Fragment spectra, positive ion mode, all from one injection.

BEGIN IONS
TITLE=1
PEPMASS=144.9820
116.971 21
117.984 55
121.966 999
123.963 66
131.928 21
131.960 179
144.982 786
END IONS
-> Reads as inorganic or metal-containing ion. Observed at 13.8 min.

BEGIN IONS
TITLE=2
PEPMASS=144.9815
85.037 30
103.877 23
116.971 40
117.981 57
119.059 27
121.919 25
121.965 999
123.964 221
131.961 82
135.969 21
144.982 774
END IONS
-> Reads as inorganic or metal-containing ion. Observed at 13.8 min.

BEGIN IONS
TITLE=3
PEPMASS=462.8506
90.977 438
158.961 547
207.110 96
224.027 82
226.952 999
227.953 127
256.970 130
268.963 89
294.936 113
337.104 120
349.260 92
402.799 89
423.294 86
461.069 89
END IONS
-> Reads as inorganic or metal-containing ion. Observed at 13.9 min.

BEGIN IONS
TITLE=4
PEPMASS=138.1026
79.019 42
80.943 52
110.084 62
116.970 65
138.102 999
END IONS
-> Tentative composition C7H12N3+. Observed at 13.9 min.

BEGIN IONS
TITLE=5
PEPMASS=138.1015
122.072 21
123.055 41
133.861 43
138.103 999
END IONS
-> Ion formula C7H12N3+; adduct and structure open. A better scan would help confirm this. Observed at 13.9 min.

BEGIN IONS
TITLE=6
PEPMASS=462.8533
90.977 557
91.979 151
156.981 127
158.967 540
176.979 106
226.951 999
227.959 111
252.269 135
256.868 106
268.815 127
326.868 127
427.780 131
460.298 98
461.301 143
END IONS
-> Tentative composition C17H7BrCl2KO4+. A better scan would help confirm this. Much of the strong signal is not assigned to this ion. Observed at 13.9 min.

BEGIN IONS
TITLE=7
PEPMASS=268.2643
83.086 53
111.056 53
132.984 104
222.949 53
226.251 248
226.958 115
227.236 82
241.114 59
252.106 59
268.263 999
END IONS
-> Tentative composition C17H34NO+. A better scan would help confirm this. Observed at 14.0 min.

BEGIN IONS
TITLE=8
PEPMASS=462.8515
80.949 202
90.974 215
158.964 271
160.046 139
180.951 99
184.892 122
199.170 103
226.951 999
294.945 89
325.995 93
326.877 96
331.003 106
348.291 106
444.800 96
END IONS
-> Tentative composition C17H7BrCl2KO4+. A better scan would help confirm this. Much of the strong signal is not assigned to this ion. Observed at 14.0 min.

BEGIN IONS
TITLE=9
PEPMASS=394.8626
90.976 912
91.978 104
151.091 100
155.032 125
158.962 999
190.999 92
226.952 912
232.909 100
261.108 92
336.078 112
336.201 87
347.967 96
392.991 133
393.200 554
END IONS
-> Reads as inorganic or metal-containing ion. Observed at 14.0 min.

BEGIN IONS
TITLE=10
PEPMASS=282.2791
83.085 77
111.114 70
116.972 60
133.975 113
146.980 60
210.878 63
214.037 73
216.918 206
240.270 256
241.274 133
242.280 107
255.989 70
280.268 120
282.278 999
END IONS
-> Tentative composition C18H36NO+. Observed at 14.0 min.

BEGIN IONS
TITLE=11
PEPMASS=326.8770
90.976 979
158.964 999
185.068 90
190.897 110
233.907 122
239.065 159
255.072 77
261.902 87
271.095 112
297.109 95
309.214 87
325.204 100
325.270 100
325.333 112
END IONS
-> Reads as salt cluster ion (C2H6O6Cl2Na4K+). A better scan would help confirm this. Observed at 14.0 min.

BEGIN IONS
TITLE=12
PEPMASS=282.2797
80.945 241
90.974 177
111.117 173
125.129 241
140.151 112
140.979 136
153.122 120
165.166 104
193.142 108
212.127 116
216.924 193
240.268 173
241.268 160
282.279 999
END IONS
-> Tentative composition C18H36NO+. A better scan would help confirm this. Much of the strong signal is not assigned to this ion. Observed at 14.0 min.

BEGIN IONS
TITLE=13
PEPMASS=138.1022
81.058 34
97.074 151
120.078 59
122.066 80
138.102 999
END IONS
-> Tentative composition C7H12N3+. Observed at 14.0 min.

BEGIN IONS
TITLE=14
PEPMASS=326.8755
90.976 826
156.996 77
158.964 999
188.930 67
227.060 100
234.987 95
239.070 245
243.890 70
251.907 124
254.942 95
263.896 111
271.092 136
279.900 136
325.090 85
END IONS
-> Reads as inorganic or metal-containing ion. A better scan would help confirm this. Observed at 14.0 min.

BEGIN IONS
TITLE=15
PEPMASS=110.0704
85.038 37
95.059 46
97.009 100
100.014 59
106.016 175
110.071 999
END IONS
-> Ion formula C5H8N3+; adduct and structure open. A better scan would help confirm this. Observed at 14.1 min.

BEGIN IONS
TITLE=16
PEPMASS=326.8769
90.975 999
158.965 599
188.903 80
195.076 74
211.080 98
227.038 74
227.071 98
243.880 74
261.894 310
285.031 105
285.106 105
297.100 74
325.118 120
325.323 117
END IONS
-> Reads as inorganic or metal-containing ion. A better scan would help confirm this. Observed at 14.1 min.

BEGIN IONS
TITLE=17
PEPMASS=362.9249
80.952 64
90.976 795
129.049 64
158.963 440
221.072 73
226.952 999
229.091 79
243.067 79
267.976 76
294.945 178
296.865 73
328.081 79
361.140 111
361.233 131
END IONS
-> Reads as inorganic or metal-containing ion. Observed at 14.1 min.

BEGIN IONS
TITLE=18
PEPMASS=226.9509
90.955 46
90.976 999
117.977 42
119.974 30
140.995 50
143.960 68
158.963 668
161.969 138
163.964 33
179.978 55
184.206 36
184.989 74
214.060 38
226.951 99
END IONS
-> Reads as inorganic or metal-containing ion. Observed at 14.1 min.

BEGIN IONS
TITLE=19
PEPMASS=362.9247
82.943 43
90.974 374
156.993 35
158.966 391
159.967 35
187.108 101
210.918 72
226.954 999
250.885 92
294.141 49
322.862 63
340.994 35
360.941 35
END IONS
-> Reads as inorganic or metal-containing ion. Observed at 14.1 min.

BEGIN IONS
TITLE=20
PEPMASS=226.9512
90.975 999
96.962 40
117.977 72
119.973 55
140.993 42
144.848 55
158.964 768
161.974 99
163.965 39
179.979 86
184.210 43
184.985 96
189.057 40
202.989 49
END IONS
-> Reads as inorganic or metal-containing ion. Observed at 14.1 min.

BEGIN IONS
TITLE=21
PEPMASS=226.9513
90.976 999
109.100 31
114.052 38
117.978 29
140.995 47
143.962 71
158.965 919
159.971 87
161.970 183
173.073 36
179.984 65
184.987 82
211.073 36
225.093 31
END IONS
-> Reads as inorganic or metal-containing ion. Observed at 14.1 min.

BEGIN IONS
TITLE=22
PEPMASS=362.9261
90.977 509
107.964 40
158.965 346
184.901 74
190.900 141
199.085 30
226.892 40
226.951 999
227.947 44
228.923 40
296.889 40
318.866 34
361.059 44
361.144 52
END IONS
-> Reads as inorganic or metal-containing ion. Observed at 14.1 min.

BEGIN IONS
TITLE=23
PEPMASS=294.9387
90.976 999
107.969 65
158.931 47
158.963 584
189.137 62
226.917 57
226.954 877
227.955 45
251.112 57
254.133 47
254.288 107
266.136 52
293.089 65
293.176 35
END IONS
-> Reads as salt cluster ion (C4O4F6Na3+). Observed at 14.1 min.

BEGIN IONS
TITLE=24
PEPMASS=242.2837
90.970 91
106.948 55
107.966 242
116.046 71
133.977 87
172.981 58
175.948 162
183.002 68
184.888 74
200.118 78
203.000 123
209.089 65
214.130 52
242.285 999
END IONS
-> Tentative composition C16H36N+. Observed at 14.2 min.

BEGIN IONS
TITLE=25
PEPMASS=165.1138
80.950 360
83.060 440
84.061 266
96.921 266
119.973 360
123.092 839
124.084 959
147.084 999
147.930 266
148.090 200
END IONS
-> Low-mass fragments fit 123.092 C7H11N2+, 83.060 C4H7N2+. Observed at 14.2 min.

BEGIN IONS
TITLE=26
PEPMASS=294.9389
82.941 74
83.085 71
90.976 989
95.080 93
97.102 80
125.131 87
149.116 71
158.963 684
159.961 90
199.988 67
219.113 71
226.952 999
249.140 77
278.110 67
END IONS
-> Reads as salt cluster ion (C4O4F6Na3+). Observed at 14.2 min.

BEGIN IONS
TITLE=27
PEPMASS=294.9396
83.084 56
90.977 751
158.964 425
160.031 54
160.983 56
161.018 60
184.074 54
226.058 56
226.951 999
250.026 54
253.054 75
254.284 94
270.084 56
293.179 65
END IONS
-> Reads as salt cluster ion (C4O4F6Na3+). Observed at 14.2 min.

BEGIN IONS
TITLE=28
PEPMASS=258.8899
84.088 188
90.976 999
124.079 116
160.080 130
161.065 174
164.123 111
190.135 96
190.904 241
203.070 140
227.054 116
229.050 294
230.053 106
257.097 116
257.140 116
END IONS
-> Reads as salt cluster ion (CH5O4Cl2Na3K+). A better scan would help confirm this. Observed at 14.2 min.

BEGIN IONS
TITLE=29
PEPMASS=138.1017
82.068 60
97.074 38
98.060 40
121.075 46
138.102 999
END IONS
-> Tentative composition C7H12N3+. Observed at 14.2 min.

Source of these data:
Organism or sample type: Citrus sinensis
MS platform: maXis 4G
Study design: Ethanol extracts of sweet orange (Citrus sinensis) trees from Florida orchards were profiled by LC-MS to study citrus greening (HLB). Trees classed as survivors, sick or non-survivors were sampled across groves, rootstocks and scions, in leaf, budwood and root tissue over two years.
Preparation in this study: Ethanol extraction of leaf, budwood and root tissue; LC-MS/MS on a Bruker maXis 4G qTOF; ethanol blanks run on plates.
Sample: material: Roots; strain: Hamlin scion; setting: orchard grove; health: Sick; genotype: rootstock Swingle; disease rating: 5; extract: ethanol
Dataset: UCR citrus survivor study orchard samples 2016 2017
